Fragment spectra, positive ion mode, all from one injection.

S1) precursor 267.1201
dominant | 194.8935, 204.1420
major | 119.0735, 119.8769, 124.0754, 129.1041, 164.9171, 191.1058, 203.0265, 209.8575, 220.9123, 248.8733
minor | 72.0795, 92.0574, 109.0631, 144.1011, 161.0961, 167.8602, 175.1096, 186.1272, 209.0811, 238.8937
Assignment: Fragments with one fitting formula: 72.0795 C4H10N+. Formula: undetermined. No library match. Elutes at 314 s.

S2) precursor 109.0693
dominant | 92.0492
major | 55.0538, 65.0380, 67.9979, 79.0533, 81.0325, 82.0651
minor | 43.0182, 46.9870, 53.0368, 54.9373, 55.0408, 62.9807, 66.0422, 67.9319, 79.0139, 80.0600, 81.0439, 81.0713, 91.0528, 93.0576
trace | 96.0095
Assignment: Formula: undetermined. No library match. Elutes at 316 s.

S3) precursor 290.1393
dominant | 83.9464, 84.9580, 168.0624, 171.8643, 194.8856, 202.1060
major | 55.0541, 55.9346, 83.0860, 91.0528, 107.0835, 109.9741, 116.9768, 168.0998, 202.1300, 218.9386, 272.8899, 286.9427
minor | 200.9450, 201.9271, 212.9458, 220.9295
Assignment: Best ion formula, uncertain: C16H20NO4+. Some main peaks are unassigned, so the spectrum may be mixed. Elutes at 317 s.

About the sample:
Organism or sample type: Homo sapiens
MS platform: 6545 Q-TOF LC/MS
Method: reversed-phase LC
Dose: 5 uL injection
Study: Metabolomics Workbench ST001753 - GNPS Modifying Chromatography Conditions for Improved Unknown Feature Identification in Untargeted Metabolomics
Keywords: GNPS
